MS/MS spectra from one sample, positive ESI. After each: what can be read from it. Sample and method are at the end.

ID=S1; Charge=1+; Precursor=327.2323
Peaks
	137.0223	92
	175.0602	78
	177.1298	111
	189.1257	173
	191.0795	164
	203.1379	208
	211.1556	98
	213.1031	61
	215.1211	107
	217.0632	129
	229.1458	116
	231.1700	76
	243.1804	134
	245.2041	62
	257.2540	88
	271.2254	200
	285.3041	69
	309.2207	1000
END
Ranked ion formulas (unconfirmed): C22H31O2+ (score 0.61, explains 14%). The spectrum may be mixed. Retention 80.5 min. Energy setting: 35.

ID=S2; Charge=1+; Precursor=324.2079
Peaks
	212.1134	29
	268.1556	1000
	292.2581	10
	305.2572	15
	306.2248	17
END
Tentative composition C20H26N3O+. This scan alone may not settle the call. Retention 81.5 min. Energy setting: 35.

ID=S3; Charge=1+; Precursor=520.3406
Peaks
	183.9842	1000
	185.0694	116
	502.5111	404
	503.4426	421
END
Tentative composition C26H51NO7P+. This scan alone may not settle the call. Much of the strong signal is not assigned to this ion. Retention 80.8 min. Energy setting: 35.

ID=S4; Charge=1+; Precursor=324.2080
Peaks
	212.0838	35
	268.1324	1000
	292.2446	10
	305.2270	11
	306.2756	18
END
Tentative composition C20H26N3O+. This scan alone may not settle the call. Much of the strong signal is not assigned to this ion. Retention 81.4 min. Energy setting: 35.

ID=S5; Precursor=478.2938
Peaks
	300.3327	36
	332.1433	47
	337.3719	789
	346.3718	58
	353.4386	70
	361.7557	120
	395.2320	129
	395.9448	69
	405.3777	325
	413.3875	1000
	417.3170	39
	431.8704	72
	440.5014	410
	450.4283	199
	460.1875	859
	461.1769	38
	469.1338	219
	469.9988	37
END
Tentative composition C23H45NO7P+. This scan alone may not settle the call. Much of the strong signal is not assigned to this ion. Retention 80.0 min. Energy setting: 35.

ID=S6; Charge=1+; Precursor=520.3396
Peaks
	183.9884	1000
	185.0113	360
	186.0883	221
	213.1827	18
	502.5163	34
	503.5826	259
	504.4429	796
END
Tentative composition C26H51NO7P+. This scan alone may not settle the call. Retention 80.9 min. Energy setting: 35.

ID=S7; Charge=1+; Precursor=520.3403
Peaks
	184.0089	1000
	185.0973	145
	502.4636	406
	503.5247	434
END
Tentative composition C26H51NO7P+. This scan alone may not settle the call. Retention 80.8 min. Energy setting: 35.

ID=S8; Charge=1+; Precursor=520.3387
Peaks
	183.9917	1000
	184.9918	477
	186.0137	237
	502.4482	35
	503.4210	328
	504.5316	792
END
Tentative composition C26H51NO7P+. This scan alone may not settle the call. Much of the strong signal is not assigned to this ion. Retention 81.3 min. Energy setting: 35.

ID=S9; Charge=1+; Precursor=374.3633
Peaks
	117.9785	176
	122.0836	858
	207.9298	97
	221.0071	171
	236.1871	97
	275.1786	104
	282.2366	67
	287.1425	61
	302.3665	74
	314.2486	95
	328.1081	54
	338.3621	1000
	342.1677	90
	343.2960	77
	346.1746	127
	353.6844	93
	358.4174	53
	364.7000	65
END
Tentative composition C22H48NO3+. This scan alone may not settle the call. Much of the strong signal is not assigned to this ion. Retention 79.9 min. Energy setting: 35.

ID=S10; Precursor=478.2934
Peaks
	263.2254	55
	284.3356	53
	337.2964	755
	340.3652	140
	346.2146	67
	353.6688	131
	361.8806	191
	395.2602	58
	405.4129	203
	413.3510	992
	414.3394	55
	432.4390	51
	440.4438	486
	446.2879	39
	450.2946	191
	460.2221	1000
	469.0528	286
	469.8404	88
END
Tentative composition C23H45NO7P+. This scan alone may not settle the call. Much of the strong signal is not assigned to this ion. Retention 79.9 min. Energy setting: 35.

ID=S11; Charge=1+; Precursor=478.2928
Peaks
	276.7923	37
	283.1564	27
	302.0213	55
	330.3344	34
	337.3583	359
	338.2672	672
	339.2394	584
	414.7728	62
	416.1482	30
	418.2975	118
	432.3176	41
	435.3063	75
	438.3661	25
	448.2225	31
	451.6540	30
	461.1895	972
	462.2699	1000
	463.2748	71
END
Tentative composition C23H45NO7P+. This scan alone may not settle the call. Retention 79.7 min. Energy setting: 35.

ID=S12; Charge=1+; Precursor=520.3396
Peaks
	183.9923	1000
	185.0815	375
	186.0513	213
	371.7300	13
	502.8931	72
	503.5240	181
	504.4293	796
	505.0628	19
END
Tentative composition C26H51NO7P+. Retention 80.9 min. Energy setting: 35.
Peak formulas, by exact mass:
  185.0815 C9H13O4+
  183.9923 C7H5O4P+•

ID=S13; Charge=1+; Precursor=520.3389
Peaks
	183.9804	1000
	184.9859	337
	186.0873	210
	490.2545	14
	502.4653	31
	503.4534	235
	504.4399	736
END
Tentative composition C26H51NO7P+. This scan alone may not settle the call. Retention 81.3 min. Energy setting: 35.

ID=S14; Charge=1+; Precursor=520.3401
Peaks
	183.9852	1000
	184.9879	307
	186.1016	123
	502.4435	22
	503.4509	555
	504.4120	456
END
Tentative composition C26H51NO7P+. This scan alone may not settle the call. Much of the strong signal is not assigned to this ion. Retention 80.9 min. Energy setting: 35.

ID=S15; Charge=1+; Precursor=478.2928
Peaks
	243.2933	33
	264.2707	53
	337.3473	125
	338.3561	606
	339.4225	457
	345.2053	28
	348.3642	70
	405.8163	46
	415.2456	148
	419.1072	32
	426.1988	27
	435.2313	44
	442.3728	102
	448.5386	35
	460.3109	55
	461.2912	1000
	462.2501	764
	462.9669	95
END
Tentative composition C23H45NO7P+. This scan alone may not settle the call. Much of the strong signal is not assigned to this ion. Retention 79.7 min. Energy setting: 35.

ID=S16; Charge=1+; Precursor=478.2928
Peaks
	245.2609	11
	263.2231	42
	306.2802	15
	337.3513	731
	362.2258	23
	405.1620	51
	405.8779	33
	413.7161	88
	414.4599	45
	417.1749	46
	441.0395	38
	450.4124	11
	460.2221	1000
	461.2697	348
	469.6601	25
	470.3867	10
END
Tentative composition C23H45NO7P+. This scan alone may not settle the call. Much of the strong signal is not assigned to this ion. Retention 79.6 min. Energy setting: 35.

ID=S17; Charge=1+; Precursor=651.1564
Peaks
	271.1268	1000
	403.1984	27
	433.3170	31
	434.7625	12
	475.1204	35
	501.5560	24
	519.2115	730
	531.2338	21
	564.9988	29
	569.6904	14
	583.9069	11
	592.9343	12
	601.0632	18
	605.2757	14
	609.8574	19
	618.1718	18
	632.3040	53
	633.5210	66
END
Composition C29H31O17+; not identified further. This scan alone may not settle the call. Much of the strong signal is not assigned to this ion. Retention 80.2 min. Energy setting: 35.

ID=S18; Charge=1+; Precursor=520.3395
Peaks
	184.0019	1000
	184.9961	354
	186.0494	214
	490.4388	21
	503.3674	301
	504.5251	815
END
Tentative composition C26H51NO7P+. This scan alone may not settle the call. Retention 81.4 min. Energy setting: 35.

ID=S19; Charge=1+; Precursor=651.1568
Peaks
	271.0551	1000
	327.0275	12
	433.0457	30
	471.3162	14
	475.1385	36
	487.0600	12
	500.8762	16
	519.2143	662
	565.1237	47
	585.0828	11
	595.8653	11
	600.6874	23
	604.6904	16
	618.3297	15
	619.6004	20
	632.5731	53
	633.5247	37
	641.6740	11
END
Composition C29H31O17+; not identified further. This scan alone may not settle the call. Retention 80.0 min. Energy setting: 35.

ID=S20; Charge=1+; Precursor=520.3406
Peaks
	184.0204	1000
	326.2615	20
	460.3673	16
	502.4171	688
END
Tentative composition C26H51NO7P+. This scan alone may not settle the call. Much of the strong signal is not assigned to this ion. Retention 80.8 min. Energy setting: 35.

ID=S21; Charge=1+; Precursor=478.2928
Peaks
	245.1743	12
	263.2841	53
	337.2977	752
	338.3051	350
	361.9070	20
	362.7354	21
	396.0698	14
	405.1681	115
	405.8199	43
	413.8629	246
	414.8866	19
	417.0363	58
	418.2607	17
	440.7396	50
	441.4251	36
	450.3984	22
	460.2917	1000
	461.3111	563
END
Tentative composition C23H45NO7P+. This scan alone may not settle the call. Much of the strong signal is not assigned to this ion. Retention 79.7 min. Energy setting: 35.

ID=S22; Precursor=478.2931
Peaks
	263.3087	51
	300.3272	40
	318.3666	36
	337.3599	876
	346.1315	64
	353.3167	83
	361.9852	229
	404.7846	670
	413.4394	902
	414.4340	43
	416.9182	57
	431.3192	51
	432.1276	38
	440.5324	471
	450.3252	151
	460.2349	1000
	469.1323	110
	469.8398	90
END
Tentative composition C23H45NO7P+. This scan alone may not settle the call. Much of the strong signal is not assigned to this ion. Retention 79.9 min. Energy setting: 35.

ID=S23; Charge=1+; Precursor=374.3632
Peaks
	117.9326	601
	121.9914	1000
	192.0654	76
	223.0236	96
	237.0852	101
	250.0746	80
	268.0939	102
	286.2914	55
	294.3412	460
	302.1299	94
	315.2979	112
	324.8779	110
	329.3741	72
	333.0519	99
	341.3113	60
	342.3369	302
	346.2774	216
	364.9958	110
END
Tentative composition C22H48NO3+. This scan alone may not settle the call. Much of the strong signal is not assigned to this ion. Retention 79.8 min. Energy setting: 35.

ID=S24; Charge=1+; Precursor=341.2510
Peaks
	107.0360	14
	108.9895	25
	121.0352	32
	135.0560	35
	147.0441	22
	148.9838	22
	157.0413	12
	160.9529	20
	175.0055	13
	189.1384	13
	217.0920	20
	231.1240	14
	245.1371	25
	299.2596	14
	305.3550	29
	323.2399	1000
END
Neutral losses: H2O to 323.2399. Ranked ion formulas (unconfirmed): C20H37O2S+ (score 0.13, explains 37%). Retention 81.5 min. Energy setting: 35.

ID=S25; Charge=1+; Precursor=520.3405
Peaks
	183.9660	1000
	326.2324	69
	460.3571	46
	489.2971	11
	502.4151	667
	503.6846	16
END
Tentative composition C26H51NO7P+. This scan alone may not settle the call. Much of the strong signal is not assigned to this ion. Retention 80.7 min. Energy setting: 35.

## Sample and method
Listed for the study as a whole: Petroselinum crispum, blank sample
Acquired on: LTQ-FT (Thermo Fisher Scientific)
Run details: tissue: root; cultivar: Paramount; organism: Petroselinum crispum; treatment: cultivation shelf grown
Project: LC-MS analysis of parsley
